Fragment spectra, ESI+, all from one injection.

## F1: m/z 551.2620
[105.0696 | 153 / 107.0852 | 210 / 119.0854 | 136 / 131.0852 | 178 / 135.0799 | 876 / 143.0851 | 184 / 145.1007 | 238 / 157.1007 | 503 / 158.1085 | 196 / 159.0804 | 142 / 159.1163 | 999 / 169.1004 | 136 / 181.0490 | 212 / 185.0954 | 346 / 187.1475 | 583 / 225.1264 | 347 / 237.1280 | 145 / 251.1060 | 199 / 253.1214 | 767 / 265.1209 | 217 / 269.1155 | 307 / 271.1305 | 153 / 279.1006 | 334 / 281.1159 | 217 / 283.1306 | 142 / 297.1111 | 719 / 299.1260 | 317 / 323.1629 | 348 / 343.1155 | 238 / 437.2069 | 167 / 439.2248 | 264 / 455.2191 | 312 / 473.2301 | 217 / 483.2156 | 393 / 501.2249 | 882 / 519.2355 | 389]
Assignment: Small ions: 169.1004 C13H13+, 159.1163 C12H15+, 157.1007 C12H13+, 145.1007 C11H13+, 143.0851 C11H11+, 135.0799 C9H11O+, 131.0852 C10H11+, 119.0854 C9H11+, 107.0852 C8H11+, 105.0696 C8H9+. RT = 9.5 min

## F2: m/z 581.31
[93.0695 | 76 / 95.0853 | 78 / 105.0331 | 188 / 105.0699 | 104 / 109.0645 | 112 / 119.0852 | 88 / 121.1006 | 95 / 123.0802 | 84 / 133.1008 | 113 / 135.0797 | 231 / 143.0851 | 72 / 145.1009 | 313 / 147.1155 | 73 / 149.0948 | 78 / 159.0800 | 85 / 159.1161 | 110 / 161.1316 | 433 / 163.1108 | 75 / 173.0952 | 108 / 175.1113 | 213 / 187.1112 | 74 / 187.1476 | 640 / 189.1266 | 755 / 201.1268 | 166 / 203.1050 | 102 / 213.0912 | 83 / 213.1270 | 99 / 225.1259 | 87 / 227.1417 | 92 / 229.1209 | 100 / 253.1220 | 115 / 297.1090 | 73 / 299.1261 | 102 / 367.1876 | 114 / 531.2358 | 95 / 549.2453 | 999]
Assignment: Small ions: 161.1316 C12H17+, 159.1161 C12H15+, 145.1009 C11H13+, 143.0851 C11H11+, 135.0797 C9H11O+, 133.1008 C10H13+, 123.0802 C8H11O+, 121.1006 C9H13+, 119.0852 C9H11+, 109.0645 C7H9O+, 105.0699 C8H9+, 95.0853 C7H11+, 93.0695 C7H9+. RT = 9.5 min

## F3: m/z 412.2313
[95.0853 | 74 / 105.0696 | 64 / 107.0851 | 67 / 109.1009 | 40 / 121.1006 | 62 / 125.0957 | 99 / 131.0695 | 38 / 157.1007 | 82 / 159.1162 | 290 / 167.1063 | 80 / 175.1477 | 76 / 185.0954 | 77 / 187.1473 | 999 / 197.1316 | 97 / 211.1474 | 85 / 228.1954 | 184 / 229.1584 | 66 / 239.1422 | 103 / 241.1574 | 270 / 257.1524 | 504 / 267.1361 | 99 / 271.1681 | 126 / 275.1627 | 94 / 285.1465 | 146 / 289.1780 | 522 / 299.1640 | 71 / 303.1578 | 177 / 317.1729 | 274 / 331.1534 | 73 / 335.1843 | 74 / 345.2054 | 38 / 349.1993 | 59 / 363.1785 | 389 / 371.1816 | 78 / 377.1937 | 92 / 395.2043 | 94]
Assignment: Small ions: 167.1063 C10H15O2+, 159.1162 C12H15+, 157.1007 C12H13+, 125.0957 C8H13O+, 121.1006 C9H13+, 107.0851 C8H11+, 105.0696 C8H9+, 95.0853 C7H11+. RT = 9.5 min

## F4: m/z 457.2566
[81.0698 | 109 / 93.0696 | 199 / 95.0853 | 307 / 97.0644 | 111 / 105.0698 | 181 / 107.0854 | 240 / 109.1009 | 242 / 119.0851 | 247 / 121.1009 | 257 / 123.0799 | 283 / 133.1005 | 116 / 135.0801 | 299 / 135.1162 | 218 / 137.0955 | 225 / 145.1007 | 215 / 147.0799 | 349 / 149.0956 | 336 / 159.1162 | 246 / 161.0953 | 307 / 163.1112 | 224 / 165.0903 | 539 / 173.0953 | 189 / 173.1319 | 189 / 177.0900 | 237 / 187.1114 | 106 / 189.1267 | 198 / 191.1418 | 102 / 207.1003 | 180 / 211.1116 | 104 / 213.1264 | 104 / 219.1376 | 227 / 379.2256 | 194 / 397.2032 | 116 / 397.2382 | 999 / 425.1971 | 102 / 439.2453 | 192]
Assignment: Small ions: 173.1319 C13H17+, 163.1112 C11H15O+, 159.1162 C12H15+, 149.0956 C10H13O+, 145.1007 C11H13+, 137.0955 C9H13O+, 135.1162 C10H15+, 135.0801 C9H11O+, 133.1005 C10H13+, 123.0799 C8H11O+, 121.1009 C9H13+, 119.0851 C9H11+, 109.1009 C8H13+, 107.0854 C8H11+, 105.0698 C8H9+, 97.0644 C6H9O+, 95.0853 C7H11+, 93.0696 C7H9+, 81.0698 C6H9+. RT = 9.5 min

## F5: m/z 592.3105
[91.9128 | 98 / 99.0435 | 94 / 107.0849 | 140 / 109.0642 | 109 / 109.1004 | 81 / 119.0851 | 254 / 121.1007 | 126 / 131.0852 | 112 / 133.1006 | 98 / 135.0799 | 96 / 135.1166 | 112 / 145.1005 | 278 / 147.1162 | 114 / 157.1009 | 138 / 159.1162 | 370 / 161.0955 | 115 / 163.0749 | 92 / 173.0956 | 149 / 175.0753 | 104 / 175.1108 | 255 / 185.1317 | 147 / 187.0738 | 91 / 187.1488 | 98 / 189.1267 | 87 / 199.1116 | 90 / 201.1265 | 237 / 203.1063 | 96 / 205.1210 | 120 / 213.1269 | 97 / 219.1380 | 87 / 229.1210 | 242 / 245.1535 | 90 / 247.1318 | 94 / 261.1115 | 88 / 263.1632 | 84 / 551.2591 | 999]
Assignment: Small ions: 159.1162 C12H15+, 157.1009 C12H13+, 147.1162 C11H15+, 145.1005 C11H13+, 135.1166 C10H15+, 135.0799 C9H11O+, 133.1006 C10H13+, 131.0852 C10H11+, 121.1007 C9H13+, 119.0851 C9H11+, 109.1004 C8H13+, 109.0642 C7H9O+, 107.0849 C8H11+, 99.0435 C5H7O2+. RT = 9.5 min

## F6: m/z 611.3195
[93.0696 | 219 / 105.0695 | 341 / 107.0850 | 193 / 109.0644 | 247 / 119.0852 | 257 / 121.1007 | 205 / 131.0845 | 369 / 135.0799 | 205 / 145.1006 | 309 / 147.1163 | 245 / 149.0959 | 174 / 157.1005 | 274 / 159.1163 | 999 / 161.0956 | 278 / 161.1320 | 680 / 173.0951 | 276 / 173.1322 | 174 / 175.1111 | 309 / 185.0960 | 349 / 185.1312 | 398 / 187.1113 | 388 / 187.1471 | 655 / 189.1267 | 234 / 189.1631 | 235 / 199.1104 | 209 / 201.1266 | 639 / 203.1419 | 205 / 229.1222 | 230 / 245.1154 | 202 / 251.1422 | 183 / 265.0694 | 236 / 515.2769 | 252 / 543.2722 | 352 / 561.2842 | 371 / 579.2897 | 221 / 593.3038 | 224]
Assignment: Small ions: 173.1322 C13H17+, 161.1320 C12H17+, 159.1163 C12H15+, 157.1005 C12H13+, 149.0959 C10H13O+, 147.1163 C11H15+, 145.1006 C11H13+, 135.0799 C9H11O+, 131.0845 C10H11+, 121.1007 C9H13+, 119.0852 C9H11+, 109.0644 C7H9O+, 107.0850 C8H11+, 105.0695 C8H9+, 93.0696 C7H9+. RT = 9.6 min

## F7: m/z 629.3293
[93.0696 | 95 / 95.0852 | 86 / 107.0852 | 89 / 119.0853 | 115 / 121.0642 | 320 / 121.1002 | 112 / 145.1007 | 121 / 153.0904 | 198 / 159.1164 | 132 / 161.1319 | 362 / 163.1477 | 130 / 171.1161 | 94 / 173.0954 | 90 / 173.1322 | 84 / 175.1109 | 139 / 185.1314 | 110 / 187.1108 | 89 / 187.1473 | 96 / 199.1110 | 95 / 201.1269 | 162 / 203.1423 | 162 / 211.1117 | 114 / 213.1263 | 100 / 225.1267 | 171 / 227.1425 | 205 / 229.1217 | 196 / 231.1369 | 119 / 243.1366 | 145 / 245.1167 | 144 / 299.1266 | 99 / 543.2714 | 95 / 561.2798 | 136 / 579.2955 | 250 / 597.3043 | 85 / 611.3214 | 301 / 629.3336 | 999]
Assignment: Small ions: 173.1322 C13H17+, 171.1161 C13H15+, 163.1477 C12H19+, 161.1319 C12H17+, 159.1164 C12H15+, 145.1007 C11H13+, 121.1002 C9H13+, 121.0642 C8H9O+, 119.0853 C9H11+, 107.0852 C8H11+, 95.0852 C7H11+, 93.0696 C7H9+. RT = 9.6 min

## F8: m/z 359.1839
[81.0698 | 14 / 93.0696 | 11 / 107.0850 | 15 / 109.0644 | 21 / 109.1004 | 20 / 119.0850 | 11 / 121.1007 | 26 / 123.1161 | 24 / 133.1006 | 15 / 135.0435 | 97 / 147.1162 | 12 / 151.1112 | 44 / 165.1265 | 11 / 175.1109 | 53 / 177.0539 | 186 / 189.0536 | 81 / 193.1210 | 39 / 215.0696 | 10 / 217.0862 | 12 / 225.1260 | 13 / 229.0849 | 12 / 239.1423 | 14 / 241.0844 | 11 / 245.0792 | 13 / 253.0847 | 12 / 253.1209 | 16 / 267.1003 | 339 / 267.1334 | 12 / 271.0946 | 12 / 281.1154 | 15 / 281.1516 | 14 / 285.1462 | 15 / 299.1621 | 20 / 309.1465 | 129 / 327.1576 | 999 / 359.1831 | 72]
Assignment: Unassigned. RT = 9.6 min

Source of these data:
Source given for the study: environmental samples
MS platform: Q Exactive
Material: soil dissolved organic matter
Extract: solid phase extraction (PPL), methanol
Setting: Amazon rain-forest soil
Method: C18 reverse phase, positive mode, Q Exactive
Study: Soil DOM
Repository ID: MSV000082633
